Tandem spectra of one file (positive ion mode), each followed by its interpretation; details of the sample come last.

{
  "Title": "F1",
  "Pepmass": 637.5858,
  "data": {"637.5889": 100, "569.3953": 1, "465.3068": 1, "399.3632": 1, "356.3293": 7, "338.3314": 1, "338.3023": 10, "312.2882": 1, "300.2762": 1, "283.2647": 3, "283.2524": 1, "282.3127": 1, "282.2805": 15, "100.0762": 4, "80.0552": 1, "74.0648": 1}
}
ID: Best ion formula, uncertain: C39H77N2O4+. Estimated probability 0.62. tR 37.8 min.
Possible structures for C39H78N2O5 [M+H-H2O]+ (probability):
  CCCCCCCCCCCCCCCC(=O)N(CCO)CC(O)CN(CCO)C(=O)CCCCCCCCCCCCCCC, p=0.28
  not listed, p=0.72
Peaks:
  637.5889 precursor
  312.2882 C19H38NO2+
  283.2647 C18H35O2+
  282.2805 C18H36NO+
  100.0762 C5H10NO+

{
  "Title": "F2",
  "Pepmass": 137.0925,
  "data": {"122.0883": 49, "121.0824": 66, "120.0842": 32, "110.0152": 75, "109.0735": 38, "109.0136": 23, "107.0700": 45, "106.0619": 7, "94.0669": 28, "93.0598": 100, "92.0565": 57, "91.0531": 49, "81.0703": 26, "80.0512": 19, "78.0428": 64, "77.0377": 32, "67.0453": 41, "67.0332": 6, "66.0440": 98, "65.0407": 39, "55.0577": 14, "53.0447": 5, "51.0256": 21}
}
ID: By mass alone: 107.0700 C4H11O3+. No formula scored well. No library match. tR 39.4 min.

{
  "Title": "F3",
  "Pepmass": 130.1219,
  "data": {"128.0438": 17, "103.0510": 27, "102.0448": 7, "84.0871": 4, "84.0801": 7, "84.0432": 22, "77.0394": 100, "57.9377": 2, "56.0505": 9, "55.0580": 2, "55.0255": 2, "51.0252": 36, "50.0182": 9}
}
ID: Best ion formula, uncertain: C7H16NO+. The call may need more than this one scan. Much of the strong signal is not assigned to this ion. tR 39.2 min.

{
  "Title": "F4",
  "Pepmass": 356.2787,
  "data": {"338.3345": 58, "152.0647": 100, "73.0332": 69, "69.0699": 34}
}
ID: Best ion formula, uncertain: C20H38NO4+. tR 39.3 min.

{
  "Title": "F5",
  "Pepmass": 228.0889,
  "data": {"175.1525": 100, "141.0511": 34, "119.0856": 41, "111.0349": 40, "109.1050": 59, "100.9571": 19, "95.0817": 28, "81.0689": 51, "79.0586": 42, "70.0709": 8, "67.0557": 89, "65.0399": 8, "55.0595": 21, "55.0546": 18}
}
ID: By mass alone: 119.0856 C9H11+, 55.0546 C4H7+. No formula scored well. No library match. tR 37.8 min.

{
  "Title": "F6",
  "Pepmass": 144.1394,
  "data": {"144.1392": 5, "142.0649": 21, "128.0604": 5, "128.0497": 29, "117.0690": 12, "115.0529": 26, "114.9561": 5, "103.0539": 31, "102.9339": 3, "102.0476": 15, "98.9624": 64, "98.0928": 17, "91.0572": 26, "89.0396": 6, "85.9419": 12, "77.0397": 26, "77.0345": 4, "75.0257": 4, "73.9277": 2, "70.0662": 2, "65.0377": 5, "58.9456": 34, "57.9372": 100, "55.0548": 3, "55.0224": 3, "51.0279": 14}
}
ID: No formula scored well. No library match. tR 39.4 min.

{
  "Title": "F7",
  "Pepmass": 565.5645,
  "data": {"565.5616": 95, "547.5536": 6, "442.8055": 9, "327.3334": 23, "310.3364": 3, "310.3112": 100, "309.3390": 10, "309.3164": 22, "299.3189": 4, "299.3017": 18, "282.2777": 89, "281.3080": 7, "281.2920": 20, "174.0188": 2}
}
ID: Ranked ion formulas (unconfirmed): C36H73N2O2+ (67% of fragment height). If right, neutral C36H72N2O2, [M+H]+. Under C36H73N2O2+: fragments: 547.5536 C36H71N2O+, 310.3112 C20H40NO+, 309.3164 C21H41O+, 282.2777 C18H36NO+. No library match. tR 38.7 min.

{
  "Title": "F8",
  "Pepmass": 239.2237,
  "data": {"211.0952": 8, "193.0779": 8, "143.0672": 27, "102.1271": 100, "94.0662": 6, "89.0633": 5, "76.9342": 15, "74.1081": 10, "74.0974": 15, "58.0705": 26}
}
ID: By mass alone: 102.1271 C6H16N+, 94.0662 C6H8N+, 74.0974 C4H12N+. No formula scored well. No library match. tR 38.0 min.

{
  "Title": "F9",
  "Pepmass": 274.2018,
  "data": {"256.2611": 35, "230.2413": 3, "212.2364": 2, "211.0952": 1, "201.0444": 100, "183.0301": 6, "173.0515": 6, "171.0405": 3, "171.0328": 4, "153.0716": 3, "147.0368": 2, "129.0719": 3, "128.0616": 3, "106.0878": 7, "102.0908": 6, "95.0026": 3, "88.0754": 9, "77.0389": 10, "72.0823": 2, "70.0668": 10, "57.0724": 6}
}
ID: By mass alone: 88.0754 C4H10NO+. No formula scored well. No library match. tR 38.3 min.

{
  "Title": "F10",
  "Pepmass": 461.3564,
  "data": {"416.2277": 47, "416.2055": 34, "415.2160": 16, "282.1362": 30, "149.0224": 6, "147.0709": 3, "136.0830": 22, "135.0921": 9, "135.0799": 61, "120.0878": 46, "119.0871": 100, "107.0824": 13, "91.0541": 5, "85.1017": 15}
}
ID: By mass alone: 135.0921 C8H11N2+, 85.1017 C6H13+. No formula scored well. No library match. tR 39.2 min.

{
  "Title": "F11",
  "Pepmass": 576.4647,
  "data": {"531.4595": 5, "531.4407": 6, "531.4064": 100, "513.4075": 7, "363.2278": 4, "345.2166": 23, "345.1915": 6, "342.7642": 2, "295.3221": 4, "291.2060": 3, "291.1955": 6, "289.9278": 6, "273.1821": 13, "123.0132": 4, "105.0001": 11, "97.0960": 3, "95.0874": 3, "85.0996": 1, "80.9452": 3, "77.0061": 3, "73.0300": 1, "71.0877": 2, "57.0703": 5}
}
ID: Best ion formula, uncertain: C32H66NO5S+. The call may need more than this one scan. Estimated probability 0.57. tR 39.7 min.
Peaks:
  531.4064 C30H59O5S+
  291.1955 C18H27O3+
  105.0001 C3H5O2S+
  57.0703 C4H9+

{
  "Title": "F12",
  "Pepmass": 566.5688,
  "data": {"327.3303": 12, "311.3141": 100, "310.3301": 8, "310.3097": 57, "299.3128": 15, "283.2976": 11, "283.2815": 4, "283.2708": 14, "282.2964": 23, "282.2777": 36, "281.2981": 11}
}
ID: The ion is C36H73N2O2+. What was isolated is the M+1 isotope of that ion. tR 39.0 min.

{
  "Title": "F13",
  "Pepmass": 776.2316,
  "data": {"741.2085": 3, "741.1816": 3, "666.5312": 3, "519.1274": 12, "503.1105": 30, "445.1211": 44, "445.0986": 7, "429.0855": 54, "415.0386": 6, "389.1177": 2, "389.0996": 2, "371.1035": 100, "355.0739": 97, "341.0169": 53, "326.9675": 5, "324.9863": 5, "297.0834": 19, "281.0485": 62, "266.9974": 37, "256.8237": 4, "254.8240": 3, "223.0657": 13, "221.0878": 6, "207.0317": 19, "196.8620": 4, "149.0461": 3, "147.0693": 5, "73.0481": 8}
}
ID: Likely siloxane background ion. Estimated probability 0.95. tR 38.7 min.

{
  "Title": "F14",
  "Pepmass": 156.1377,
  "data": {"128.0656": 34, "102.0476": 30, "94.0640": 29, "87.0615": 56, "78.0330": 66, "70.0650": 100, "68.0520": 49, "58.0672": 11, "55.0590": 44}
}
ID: Likely formula C9H17NO ([M+H]+, ion C9H18NO+). tR 39.7 min.

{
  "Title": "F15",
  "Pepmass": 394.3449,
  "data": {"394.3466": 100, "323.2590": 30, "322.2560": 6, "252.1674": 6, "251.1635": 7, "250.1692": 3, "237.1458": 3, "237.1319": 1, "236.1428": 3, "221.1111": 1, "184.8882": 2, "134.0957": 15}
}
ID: Best ion formula, uncertain: C28H44N+. The call may need more than this one scan. tR 38.3 min.

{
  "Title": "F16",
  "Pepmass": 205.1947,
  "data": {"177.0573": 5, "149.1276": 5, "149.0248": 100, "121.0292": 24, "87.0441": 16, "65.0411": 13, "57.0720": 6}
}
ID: Best ion formula, uncertain: C15H25+. The call may need more than this one scan. Much of the strong signal is not assigned to this ion. tR 39.7 min.

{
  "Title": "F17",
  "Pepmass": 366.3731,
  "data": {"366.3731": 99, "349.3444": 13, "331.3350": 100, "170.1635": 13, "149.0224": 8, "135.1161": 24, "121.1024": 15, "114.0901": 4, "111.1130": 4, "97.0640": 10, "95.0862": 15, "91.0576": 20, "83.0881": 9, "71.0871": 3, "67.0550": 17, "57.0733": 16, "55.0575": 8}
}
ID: Best ion formula, uncertain: C24H48NO+. Estimated probability 0.70. tR 38.3 min.
Peaks:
  366.3731 precursor
  331.3350 C24H43+
  135.1161 C10H15+
  121.1024 C9H13+
  97.0640 C6H9O+
  95.0862 C7H11+
  67.0550 C5H7+

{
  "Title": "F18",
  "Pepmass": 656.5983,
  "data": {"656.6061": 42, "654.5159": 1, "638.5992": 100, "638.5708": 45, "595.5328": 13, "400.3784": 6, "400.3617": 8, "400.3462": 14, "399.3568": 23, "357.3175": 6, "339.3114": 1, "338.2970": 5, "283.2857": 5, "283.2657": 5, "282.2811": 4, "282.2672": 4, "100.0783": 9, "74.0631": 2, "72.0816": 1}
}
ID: Likely formula C39H78N2O5 ([M+H]+, ion C39H79N2O5+). What was isolated is the M+1 isotope of that ion. Estimated probability 0.86. tR 37.8 min.

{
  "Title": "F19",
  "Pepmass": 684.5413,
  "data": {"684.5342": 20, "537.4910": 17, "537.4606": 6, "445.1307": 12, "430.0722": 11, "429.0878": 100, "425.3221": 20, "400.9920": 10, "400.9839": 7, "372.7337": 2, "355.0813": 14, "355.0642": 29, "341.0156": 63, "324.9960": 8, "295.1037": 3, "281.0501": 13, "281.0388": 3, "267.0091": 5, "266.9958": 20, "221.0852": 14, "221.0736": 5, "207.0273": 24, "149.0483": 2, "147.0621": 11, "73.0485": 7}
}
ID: Likely siloxane background ion. This scan alone may not settle the call. Estimated probability 0.93. tR 37.9 min.

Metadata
Source given for the study: vinegar
Mass spectrometer: Agilent 5977B,  TripleTOF5600
Material: commercial vinegar
Project: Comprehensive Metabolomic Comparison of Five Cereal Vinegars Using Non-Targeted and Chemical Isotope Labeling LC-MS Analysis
